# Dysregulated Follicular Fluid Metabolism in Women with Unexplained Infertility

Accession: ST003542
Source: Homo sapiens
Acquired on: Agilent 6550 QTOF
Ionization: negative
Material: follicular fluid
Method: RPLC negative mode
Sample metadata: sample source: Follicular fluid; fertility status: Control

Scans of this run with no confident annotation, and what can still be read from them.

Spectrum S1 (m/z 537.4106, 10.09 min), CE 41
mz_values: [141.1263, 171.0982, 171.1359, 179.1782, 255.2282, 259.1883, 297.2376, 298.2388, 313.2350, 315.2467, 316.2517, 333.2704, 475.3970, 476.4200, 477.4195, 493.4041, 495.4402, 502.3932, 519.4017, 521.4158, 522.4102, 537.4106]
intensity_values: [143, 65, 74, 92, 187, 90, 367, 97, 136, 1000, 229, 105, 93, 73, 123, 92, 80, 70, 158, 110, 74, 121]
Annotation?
Best ion formula, uncertain: C32H57O6-. This scan alone may not settle the call. Some main peaks are unassigned, so the spectrum may be mixed.

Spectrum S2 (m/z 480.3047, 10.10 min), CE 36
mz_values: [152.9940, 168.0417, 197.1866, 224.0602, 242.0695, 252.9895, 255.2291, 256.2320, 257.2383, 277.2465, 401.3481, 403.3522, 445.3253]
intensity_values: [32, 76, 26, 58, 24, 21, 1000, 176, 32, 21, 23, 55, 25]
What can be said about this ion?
Best ion formula, uncertain: C23H47NO7P-. Some main peaks are unassigned, so the spectrum may be mixed.

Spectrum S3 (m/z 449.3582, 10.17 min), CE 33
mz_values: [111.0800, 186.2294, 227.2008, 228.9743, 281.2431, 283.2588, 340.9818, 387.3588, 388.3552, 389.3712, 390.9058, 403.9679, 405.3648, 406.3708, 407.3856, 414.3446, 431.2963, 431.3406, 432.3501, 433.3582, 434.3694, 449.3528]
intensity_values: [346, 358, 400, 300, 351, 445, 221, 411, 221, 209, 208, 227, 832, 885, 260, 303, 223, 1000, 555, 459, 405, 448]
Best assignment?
Ion formula C28H49O4-; adduct and structure open. This scan alone may not settle the call. Some main peaks are unassigned, so the spectrum may be mixed.

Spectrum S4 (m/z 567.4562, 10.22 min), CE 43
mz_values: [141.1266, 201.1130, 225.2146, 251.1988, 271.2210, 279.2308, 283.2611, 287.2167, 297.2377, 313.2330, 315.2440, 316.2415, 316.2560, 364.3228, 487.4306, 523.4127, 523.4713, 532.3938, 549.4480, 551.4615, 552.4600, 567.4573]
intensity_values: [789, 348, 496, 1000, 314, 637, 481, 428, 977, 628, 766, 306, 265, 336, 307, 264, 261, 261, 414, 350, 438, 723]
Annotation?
No confident match or formula.

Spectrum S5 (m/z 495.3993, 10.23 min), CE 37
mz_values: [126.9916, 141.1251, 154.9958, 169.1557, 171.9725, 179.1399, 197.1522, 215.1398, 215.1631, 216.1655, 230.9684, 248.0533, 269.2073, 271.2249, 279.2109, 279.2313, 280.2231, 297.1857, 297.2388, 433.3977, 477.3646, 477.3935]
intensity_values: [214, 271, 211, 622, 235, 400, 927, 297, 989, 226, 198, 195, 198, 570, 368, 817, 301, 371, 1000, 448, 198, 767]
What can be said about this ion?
Best ion formula, uncertain: C30H55O5-. This scan alone may not settle the call. Some main peaks are unassigned, so the spectrum may be mixed.

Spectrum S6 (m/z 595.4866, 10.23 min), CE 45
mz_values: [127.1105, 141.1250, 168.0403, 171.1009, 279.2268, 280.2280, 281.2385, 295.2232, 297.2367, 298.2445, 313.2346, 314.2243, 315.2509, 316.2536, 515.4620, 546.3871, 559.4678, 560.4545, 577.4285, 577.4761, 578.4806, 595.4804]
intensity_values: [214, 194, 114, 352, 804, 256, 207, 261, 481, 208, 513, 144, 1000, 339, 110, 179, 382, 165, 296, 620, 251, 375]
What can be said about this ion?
Ion formula C36H67O6-; adduct and structure open. This scan alone may not settle the call.

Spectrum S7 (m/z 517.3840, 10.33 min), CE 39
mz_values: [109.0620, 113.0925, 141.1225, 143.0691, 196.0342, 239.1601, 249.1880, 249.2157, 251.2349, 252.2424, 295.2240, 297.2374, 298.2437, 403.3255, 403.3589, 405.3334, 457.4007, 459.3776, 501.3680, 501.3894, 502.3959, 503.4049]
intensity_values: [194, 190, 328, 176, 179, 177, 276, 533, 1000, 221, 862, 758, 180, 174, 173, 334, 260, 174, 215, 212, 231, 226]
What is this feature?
Ion formula C30H54NaO5-; adduct and structure open. Another ion of the same compound would help confirm this.

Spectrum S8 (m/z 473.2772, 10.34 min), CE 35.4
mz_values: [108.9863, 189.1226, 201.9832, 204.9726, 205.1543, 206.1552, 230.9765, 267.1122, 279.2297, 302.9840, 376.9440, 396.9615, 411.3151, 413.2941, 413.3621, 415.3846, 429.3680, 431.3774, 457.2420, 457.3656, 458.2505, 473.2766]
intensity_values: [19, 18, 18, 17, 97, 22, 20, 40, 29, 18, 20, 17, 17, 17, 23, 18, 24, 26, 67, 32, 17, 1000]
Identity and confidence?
Ion formula C28H42O4P-; adduct and structure open. This scan alone may not settle the call.

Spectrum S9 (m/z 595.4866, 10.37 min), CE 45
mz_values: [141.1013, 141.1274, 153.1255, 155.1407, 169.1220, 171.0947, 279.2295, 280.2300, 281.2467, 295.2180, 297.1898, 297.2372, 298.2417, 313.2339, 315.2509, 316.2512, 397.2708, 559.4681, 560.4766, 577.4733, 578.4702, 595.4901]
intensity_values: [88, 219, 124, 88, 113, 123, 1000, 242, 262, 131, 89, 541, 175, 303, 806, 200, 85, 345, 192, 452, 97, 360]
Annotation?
Ion formula C36H67O6-; adduct and structure open. Class: Fatty Acyls. This scan alone may not settle the call.
Annotated peaks: 141.1274 C9H17O-; 169.1220 C10H17O2-; 279.2295 C18H31O2-; 281.2467 C18H33O2-; 315.2509 C18H35O4-; 559.4681 C36H63O4-; 560.4766 C36H64O4-•; 595.4901 C36H67O6- (precursor)

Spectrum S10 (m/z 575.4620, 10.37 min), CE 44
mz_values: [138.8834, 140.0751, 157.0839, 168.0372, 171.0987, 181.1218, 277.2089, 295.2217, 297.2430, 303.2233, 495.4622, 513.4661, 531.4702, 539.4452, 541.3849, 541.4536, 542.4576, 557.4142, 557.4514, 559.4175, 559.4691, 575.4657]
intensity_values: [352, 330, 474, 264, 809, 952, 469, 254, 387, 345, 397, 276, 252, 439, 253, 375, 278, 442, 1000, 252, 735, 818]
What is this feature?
Best ion formula, uncertain: C36H63O5-. This scan alone may not settle the call. Some main peaks are unassigned, so the spectrum may be mixed.

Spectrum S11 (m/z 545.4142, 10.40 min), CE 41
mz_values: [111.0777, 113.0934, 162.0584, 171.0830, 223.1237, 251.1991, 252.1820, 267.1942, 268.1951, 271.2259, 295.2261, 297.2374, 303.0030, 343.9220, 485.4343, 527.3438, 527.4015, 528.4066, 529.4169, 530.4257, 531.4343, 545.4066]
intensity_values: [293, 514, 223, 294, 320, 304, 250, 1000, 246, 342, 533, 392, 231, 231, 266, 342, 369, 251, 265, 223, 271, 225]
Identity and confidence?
Best ion formula, uncertain: C32H58NaO5-. Another ion of the same compound would help confirm this. Some main peaks are unassigned, so the spectrum may be mixed.

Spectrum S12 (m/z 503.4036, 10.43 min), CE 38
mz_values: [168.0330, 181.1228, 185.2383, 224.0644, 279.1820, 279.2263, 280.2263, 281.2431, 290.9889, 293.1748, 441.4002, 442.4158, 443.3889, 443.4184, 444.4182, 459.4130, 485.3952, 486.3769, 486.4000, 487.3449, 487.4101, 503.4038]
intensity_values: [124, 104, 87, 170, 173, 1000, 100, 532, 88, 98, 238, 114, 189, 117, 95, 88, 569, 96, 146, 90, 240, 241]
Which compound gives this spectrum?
Best ion formula, uncertain: C32H55O4-. This scan alone may not settle the call. Some main peaks are unassigned, so the spectrum may be mixed.

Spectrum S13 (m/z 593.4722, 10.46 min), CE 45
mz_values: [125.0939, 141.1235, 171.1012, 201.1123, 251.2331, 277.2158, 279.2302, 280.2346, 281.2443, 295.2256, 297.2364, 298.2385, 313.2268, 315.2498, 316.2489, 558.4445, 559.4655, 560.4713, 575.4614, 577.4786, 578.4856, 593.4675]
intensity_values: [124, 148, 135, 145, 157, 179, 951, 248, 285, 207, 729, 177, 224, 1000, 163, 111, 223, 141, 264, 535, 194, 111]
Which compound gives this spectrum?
Best ion formula, uncertain: C36H65O6-. Another ion of the same compound would help confirm this.

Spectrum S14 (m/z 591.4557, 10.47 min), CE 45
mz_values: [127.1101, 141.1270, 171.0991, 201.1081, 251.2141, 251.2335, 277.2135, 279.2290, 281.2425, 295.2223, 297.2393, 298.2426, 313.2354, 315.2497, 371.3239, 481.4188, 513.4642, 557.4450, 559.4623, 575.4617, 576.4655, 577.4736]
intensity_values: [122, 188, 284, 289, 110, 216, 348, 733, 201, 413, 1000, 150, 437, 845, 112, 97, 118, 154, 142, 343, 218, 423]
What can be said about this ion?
Best ion formula, uncertain: C36H63O6-. This spectrum alone may not be enough to confirm it.
Annotated peaks: 141.1270 C9H17O-; 277.2135 C18H29O2-; 279.2290 C18H31O2-; 297.2393 C18H33O3-; 313.2354 C18H33O4-; 315.2497 C18H35O4-; 513.4642 C35H61O2-

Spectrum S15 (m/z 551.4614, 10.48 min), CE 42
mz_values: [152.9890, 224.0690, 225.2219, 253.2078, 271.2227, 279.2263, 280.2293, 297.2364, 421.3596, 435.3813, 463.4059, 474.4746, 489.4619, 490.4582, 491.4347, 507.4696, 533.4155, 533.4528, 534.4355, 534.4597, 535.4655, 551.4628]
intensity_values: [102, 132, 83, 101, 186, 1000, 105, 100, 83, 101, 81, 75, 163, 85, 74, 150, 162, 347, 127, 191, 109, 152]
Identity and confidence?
Best ion formula, uncertain: C34H63O5-. Another ion of the same compound would help confirm this. Some main peaks are unassigned, so the spectrum may be mixed.
